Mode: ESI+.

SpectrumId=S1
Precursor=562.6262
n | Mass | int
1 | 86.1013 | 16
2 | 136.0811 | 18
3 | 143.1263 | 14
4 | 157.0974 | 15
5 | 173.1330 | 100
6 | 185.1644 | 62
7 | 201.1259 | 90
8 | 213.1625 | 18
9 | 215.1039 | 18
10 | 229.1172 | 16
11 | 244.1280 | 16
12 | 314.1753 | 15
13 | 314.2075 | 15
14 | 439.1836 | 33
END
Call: By mass alone: 173.1330 C13H17+. tR 183 s.

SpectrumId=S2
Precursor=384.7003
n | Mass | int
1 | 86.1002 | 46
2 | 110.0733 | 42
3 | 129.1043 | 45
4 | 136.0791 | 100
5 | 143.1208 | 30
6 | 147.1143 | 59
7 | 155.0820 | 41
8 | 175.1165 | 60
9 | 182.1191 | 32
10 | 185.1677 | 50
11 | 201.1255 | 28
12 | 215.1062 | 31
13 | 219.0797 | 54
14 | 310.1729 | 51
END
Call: By mass alone: 155.0820 C7H11N2O2+. tR 185 s.

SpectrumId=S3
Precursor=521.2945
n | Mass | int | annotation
1 | 86.0978 | 10 | 
2 | 116.0726 | 13 | 
3 | 118.0893 | 36 | 
4 | 120.0857 | 22 | 
5 | 231.1701 | 100 | C11H23N2O3+
6 | 232.1785 | 14 | 
7 | 259.1669 | 59 | C12H23N2O4+
8 | 260.1681 | 15 | 
9 | 263.1378 | 59 | 
10 | 264.1384 | 9 | 
11 | 406.2320 | 27 | 
12 | 407.2392 | 9 | 
13 | 425.2341 | 8 | 
14 | 521.2910 | 23 | 
END
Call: Ion C26H41N4O7+, likely [M+H]+ of C26H40N4O7; structure open. Likely class: Carboxylic acids and derivatives. This scan alone may not settle the call. Estimated probability 0.83. tR 219 s.

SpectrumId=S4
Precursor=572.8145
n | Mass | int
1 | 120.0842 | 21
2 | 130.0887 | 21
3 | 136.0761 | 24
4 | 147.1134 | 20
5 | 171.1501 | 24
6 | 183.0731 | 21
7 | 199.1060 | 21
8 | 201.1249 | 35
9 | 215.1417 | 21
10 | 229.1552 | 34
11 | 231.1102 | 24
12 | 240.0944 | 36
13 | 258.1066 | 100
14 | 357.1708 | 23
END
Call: By mass alone: 171.1501 C9H19N2O+, 147.1134 C6H15N2O2+, 136.0761 C8H10NO+. Commonly read as 136.0761 (tyrosine immonium), though other structures fit. tR 209 s.

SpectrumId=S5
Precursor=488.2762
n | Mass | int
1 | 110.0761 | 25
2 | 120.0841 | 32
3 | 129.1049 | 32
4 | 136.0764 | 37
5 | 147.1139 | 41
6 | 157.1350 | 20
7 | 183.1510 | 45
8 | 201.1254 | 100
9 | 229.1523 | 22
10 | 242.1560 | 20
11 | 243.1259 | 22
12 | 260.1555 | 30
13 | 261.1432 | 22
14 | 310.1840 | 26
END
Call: By mass alone: 136.0764 C8H10NO+. Commonly read as 136.0764 (tyrosine immonium), though other structures fit. tR 210 s.

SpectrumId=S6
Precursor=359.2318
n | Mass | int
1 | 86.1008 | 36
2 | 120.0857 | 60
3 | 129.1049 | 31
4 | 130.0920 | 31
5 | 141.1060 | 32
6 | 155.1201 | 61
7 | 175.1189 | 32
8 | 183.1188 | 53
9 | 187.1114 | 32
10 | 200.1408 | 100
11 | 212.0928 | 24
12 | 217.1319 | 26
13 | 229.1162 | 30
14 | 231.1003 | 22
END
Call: No confident match or formula. tR 197 s.

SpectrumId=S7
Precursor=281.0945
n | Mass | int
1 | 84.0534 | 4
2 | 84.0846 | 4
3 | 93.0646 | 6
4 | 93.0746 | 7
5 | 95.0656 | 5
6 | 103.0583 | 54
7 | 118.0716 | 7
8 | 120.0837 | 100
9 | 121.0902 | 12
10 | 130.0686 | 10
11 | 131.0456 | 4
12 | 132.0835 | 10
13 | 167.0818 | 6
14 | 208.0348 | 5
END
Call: Best ion formula, uncertain: C13H17N2O3S+. This scan alone may not settle the call. tR 191 s.

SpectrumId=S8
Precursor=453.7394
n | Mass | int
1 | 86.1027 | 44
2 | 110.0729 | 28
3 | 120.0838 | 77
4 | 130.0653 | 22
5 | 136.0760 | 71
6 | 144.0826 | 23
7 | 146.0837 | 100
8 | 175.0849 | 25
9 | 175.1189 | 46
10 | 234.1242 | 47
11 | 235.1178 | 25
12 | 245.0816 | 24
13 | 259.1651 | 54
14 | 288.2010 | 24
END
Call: By mass alone: 136.0760 C8H10NO+, 130.0653 C9H8N+. Commonly read as 136.0760 (tyrosine immonium), 130.0653 (indole methylene), though other structures fit. tR 218 s.

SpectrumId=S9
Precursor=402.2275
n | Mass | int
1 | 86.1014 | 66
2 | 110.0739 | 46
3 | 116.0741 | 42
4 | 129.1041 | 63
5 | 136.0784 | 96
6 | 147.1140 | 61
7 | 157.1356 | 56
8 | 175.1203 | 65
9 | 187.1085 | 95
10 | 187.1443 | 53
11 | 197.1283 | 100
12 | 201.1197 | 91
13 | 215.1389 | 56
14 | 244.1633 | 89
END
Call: Unassigned. tR 185 s.

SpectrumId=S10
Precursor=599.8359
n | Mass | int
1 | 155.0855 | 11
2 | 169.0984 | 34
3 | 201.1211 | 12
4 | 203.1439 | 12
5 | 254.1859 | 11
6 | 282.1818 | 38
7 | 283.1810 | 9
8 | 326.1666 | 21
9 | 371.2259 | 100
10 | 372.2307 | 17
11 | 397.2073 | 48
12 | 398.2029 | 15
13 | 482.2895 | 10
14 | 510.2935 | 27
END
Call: By mass alone: 155.0855 C12H11+. tR 211 s.

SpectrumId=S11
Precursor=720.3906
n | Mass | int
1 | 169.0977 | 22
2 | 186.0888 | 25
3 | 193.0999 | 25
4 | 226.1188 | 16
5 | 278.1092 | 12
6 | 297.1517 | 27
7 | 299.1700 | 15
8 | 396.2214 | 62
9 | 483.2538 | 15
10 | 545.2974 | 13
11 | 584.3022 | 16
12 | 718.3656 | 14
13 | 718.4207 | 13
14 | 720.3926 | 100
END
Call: By mass alone: 169.0977 C8H13N2O2+. tR 206 s.

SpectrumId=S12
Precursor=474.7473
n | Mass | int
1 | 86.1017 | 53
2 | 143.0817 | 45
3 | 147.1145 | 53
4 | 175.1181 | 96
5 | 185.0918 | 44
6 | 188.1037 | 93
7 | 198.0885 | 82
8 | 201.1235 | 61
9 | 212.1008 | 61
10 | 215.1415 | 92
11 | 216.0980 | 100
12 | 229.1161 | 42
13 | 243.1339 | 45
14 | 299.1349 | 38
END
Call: By mass alone: 143.0817 C6H11N2O2+. tR 184 s.

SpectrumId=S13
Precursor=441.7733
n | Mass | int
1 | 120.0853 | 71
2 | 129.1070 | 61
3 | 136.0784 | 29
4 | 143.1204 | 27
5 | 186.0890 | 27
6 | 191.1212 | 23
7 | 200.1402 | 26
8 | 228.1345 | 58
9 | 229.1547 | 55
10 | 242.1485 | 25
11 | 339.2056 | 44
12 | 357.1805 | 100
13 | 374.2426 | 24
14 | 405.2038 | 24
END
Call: Not annotated. tR 190 s.

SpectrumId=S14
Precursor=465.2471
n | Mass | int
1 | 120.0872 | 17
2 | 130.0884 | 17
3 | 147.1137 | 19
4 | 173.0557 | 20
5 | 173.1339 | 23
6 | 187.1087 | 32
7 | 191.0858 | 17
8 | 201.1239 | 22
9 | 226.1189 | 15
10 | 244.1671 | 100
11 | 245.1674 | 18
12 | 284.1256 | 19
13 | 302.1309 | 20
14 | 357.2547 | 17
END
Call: By mass alone: 173.0557 C6H9N2O4+. tR 196 s.

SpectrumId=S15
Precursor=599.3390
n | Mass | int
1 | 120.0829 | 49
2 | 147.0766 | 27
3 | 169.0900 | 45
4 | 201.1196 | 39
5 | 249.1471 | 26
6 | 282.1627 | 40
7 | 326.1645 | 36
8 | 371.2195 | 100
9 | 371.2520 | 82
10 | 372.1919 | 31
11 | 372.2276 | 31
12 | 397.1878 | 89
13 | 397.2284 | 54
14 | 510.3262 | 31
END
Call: By mass alone: 147.0766 C5H11N2O3+. tR 213 s.

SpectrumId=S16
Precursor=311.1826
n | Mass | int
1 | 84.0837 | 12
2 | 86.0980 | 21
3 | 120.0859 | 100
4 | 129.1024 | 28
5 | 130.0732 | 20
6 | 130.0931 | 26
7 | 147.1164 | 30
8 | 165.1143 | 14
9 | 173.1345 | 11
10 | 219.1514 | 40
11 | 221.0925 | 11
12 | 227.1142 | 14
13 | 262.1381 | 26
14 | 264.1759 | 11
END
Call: By mass alone: 147.1164 C11H15+. tR 182 s.

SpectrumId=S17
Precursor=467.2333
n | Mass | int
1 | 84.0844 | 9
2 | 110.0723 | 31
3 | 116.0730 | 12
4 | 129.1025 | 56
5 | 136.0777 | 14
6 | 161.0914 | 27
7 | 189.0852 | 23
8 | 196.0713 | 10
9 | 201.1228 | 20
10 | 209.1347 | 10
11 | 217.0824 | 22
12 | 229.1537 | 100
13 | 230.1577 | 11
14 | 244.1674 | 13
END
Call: By mass alone: 129.1025 C6H13N2O+. tR 180 s.

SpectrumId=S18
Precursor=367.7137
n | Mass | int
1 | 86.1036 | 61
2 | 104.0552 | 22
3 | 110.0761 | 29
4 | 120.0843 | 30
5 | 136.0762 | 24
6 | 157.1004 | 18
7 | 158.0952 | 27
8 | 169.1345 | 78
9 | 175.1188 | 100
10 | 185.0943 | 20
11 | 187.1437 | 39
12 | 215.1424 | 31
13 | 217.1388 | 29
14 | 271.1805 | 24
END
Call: By mass alone: 136.0762 C8H10NO+. Commonly read as 136.0762 (tyrosine immonium), though other structures fit. tR 188 s.

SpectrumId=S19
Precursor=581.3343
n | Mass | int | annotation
1 | 110.0741 | 45 | 
2 | 120.0828 | 51 | 
3 | 130.0867 | 21 | C6H12NO2+
4 | 136.0775 | 27 | 
5 | 159.0818 | 24 | C11H11O+
6 | 175.1217 | 22 | 
7 | 185.0906 | 23 | 
8 | 215.1030 | 22 | C9H15N2O4+
9 | 223.1545 | 100 | C10H23O5+
10 | 244.1642 | 24 | 
11 | 251.1487 | 99 | C11H23O6+
12 | 361.1953 | 37 | C12H25N8O5+
13 | 379.2032 | 28 | 
14 | 581.3367 | 23 | C26H45N8O7+ precursor
END
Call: Ion C26H45N8O7+, likely [M+H]+ of C26H44N8O7; structure open. This scan alone may not settle the call. Estimated probability 0.84. tR 184 s.
Chance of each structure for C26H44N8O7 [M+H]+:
- CC(C)CC(NC(=O)C(N)Cc1cnc[nH]1)C(=O)NC(CCC(N)=O)C(=O)NC(CC(C)C)C(=O)NC(C)C(=O)O (in silico), p=0.07
- CC(C)CC(N)C(=O)NC(Cc1cnc[nH]1)C(=O)NC(CCC(N)=O)C(=O)NC(CC(C)C)C(=O)NC(C)C(=O)O (in silico), p=0.03
- something else, p=0.90

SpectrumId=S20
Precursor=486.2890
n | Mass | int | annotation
1 | 84.0497 | 5 | 
2 | 86.1019 | 5 | 
3 | 157.0989 | 16 | 
4 | 157.1349 | 13 | C8H17N2O+
5 | 158.0987 | 4 | 
6 | 167.0840 | 6 | 
7 | 169.1356 | 6 | 
8 | 182.1184 | 4 | C10H16NO2+
9 | 185.0936 | 18 | 
10 | 185.1279 | 27 | 
11 | 197.1308 | 5 | 
12 | 215.1376 | 100 | 
13 | 216.1422 | 9 | 
14 | 302.1678 | 12 | C8H24N5O7+
END
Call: Ion C22H40N5O7+, likely [M+H]+ of C22H39N5O7; structure open. This scan alone may not settle the call. Estimated probability 0.81. tR 185 s.

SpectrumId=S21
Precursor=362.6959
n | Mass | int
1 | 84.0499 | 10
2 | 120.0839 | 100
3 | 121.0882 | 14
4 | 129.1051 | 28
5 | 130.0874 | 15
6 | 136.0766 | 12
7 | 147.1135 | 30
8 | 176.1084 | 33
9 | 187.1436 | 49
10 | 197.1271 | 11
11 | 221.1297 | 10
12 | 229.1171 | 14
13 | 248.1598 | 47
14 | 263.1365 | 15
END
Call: By mass alone: 147.1135 C6H15N2O2+, 136.0766 C8H10NO+, 130.0874 C6H12NO2+. tR 185 s.

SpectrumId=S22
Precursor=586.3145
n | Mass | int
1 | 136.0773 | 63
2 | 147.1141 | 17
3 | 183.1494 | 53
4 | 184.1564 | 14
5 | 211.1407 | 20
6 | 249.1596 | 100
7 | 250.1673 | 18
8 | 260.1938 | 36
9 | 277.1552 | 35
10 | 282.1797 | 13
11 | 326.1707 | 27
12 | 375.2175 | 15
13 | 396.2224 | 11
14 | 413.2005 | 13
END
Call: Not annotated. tR 220 s.

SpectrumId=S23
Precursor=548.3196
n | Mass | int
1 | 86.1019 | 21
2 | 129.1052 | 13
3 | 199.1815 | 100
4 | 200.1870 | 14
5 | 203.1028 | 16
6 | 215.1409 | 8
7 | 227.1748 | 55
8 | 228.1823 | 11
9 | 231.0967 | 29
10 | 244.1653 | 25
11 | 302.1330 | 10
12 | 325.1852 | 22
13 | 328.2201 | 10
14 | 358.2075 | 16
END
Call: Best ion formula, uncertain: C27H50NO8S+. This spectrum alone may not be enough to confirm it. Some main peaks are unassigned, so the spectrum may be mixed. tR 200 s.

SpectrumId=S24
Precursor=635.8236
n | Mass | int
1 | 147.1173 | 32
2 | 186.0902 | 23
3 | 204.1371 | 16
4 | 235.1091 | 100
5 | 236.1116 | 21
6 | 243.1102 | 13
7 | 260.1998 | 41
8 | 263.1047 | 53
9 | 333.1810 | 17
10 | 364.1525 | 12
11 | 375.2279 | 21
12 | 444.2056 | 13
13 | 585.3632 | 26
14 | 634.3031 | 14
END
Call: By mass alone: 147.1173 C11H15+. tR 186 s.

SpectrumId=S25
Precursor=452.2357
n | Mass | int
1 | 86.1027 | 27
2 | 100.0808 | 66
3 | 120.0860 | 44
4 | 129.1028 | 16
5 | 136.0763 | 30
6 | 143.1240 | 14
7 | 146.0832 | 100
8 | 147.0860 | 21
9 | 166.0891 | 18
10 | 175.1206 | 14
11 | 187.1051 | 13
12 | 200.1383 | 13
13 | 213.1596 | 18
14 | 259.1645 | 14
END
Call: Best ion formula, uncertain: C22H34N3O7+. This scan alone may not settle the call. tR 216 s.

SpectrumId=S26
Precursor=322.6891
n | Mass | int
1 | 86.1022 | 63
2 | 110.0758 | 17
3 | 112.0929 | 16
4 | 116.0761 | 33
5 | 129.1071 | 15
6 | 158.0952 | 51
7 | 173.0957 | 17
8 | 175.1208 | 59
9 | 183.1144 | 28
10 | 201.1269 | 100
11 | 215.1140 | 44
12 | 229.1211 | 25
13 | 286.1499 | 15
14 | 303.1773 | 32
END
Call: No annotation. tR 179 s.

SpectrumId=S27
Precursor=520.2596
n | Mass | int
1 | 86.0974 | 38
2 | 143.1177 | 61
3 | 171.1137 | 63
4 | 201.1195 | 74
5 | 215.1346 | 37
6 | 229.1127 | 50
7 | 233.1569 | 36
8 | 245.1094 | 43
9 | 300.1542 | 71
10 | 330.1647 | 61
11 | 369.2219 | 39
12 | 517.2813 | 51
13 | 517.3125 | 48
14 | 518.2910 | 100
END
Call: By mass alone: 86.0974 C5H12N+. Commonly read as 86.0974 (leucine or isoleucine immonium), though other structures fit. tR 181 s.

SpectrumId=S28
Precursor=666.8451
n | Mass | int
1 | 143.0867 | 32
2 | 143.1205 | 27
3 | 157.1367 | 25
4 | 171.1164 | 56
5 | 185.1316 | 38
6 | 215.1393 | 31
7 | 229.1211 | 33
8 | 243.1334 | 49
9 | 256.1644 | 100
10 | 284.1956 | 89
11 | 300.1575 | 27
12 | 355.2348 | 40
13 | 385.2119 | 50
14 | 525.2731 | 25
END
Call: By mass alone: 143.0867 C11H11+. tR 199 s.

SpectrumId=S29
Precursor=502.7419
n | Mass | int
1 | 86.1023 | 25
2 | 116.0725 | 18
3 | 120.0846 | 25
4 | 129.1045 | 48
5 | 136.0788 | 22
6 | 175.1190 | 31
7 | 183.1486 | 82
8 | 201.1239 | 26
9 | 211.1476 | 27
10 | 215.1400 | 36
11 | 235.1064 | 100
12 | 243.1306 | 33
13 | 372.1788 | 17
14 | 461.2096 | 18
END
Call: No annotation. tR 196 s.

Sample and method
Species: Mus musculus
Mass spectrometer: maXis 4G
Run details: treatment: PLT bile acid gavage; material: caecum; extract: methanol-water (7:3)
Dataset: Bile acids gavage experiment
